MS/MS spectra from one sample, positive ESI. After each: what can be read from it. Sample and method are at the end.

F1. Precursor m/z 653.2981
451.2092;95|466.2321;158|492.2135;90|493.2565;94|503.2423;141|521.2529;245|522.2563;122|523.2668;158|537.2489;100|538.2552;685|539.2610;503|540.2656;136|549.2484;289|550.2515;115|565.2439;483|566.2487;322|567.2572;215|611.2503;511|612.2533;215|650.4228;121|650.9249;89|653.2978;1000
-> Ion C37H41N4O7+, likely [M+H]+ of C37H40N4O7; structure open. (p = 0.83). Retention 428 s.
Peaks:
  537.2489 C32H33N4O4+
  539.2610 C32H35N4O4+
  549.2484 C33H33N4O4+
  565.2439 C33H33N4O5+ loss of C4H8O2
  567.2572 C33H35N4O5+ loss of C4H6O2
  611.2503 C34H35N4O7+ loss of C3H6
  653.2978 C37H41N4O7+ precursor

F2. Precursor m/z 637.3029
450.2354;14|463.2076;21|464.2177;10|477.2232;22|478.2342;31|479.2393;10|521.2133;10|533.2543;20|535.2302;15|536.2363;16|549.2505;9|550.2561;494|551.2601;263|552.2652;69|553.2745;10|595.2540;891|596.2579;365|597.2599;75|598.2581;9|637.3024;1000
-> Precursor loses C3H6 to 595.2540. Candidate ion formulas, none certain: C36H45O10+, score 0.32; C29H50O13P+, score 0.16. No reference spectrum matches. Retention 454 s.

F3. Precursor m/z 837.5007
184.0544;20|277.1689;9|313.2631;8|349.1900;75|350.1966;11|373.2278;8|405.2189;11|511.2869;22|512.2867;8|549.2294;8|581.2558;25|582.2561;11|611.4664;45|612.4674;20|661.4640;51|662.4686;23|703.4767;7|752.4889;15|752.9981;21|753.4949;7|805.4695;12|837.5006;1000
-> Precursor loses CH4O to 805.4695, C6H8O6 to 661.4640. No confident formula. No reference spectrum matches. Retention 461 s.

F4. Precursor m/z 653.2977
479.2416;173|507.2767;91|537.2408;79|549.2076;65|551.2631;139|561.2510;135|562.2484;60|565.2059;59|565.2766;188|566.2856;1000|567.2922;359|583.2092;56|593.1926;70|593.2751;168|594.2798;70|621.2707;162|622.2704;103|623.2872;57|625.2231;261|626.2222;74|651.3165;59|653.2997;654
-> Ion C37H41N4O7+, likely [M+H]+ of C37H40N4O7; structure open. Retention 461 s.

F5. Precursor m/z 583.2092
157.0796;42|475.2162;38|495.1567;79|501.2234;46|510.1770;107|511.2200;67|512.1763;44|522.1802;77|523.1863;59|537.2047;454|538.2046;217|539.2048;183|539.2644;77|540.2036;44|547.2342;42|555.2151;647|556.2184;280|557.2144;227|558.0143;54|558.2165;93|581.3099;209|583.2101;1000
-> Precursor loses CO to 555.2151, CH2O2 to 537.2047. No confident formula. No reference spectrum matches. Retention 465 s.

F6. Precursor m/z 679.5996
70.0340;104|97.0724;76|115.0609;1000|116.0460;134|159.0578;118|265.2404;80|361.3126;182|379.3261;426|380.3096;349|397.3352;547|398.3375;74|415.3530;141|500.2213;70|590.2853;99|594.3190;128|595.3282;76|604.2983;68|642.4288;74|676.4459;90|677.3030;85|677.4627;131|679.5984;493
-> Best ion formula, uncertain: C41H79N2O5+. (p = 0.54). Retention 465 s.
Peaks:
  361.3126 C24H41O2+
  397.3352 C24H45O4+
  415.3530 C23H47N2O4+
  679.5984 C41H79N2O5+ precursor

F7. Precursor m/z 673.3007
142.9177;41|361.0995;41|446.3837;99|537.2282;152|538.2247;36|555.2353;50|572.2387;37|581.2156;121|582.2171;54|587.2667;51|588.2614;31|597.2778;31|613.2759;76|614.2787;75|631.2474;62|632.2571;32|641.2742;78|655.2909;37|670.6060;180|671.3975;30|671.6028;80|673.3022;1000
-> Precursor loses H2O to 655.2909, CH4O to 641.2742, C3H6 to 631.2474, C2H4O2 to 613.2759. No confident formula. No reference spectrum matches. Retention 477 s.

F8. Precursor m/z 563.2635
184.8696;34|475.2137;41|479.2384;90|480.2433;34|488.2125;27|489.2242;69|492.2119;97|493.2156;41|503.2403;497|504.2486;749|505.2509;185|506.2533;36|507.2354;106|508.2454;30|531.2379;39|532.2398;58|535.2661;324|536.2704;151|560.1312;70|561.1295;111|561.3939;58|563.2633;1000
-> Precursor loses CO to 535.2661, C2H4O2 to 503.2403. Candidate ion formulas, none certain: C28H39N2O10+, score 0.13; C31H40NaO8+, score 0.09. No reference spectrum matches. Retention 480 s.

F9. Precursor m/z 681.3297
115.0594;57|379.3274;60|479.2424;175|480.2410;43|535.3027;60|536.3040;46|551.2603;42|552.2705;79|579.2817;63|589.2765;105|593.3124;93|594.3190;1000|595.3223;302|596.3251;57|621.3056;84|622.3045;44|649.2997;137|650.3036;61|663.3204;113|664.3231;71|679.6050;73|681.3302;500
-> Precursor loses H2O to 663.3204, CH4O to 649.2997. Candidate ion formulas, none certain: C39H45N4O7+, score 0.13. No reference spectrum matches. Retention 488 s.

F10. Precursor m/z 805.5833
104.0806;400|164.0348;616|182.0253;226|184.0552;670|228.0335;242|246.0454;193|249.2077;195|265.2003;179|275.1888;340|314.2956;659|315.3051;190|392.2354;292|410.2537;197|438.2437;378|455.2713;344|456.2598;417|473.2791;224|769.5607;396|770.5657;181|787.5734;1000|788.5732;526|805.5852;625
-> Precursor loses H2O to 787.5734, 2 H2O to 769.5607. Low-mass fragments fit 104.0806 C3H10N3O+. No confident formula. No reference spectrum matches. Retention 498 s.

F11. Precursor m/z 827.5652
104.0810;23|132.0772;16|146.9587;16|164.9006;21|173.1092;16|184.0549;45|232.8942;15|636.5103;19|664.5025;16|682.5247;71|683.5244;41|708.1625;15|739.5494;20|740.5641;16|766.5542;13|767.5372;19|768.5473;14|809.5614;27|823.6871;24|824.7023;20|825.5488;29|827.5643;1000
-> Precursor loses C2H4O2 to 767.5372. Low-mass fragments fit 104.0810 C3H10N3O+. No confident formula. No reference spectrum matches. Retention 498 s.

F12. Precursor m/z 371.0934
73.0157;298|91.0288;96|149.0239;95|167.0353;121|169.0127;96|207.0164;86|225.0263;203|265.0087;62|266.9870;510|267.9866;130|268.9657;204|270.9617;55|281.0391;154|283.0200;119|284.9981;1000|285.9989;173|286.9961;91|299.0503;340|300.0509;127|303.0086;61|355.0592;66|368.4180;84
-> Likely iron adduct ion: FeC14H23N2O6+. A better scan would help confirm this. (p = 0.57). Retention 506 s.

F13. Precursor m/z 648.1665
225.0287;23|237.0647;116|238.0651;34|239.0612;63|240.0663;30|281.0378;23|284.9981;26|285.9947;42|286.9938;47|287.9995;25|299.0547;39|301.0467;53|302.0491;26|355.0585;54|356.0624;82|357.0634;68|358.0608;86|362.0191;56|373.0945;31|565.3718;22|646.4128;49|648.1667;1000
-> Candidate ion formulas, none certain: C22H34NO21+, score 0.20. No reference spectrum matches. Retention 523 s.

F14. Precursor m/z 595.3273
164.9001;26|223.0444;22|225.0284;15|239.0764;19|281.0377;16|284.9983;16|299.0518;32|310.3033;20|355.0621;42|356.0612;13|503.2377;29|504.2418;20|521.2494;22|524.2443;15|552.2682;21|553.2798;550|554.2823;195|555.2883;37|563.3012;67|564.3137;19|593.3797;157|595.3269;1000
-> Precursor loses CH4O to 563.3012, C3H6 to 553.2798. No confident formula. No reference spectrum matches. Retention 528 s.

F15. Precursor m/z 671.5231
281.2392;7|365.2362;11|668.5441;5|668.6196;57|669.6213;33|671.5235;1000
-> Reads as inorganic or metal-containing ion. (p = 0.80). Retention 596 s.

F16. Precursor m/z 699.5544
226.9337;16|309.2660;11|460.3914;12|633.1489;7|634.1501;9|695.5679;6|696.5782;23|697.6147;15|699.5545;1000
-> Reads as inorganic or metal-containing ion. A better scan would help confirm this. (p = 0.78). Retention 632 s.

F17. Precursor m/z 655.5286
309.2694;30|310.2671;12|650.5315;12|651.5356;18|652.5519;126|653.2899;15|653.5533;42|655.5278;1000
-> Reads as inorganic or metal-containing ion. (p = 0.80). Retention 640 s.

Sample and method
Sample origin: Cyanobacteria
MS platform: maXis
Method: C18 reversed phase, ESI, maXis Q-TOF
Study: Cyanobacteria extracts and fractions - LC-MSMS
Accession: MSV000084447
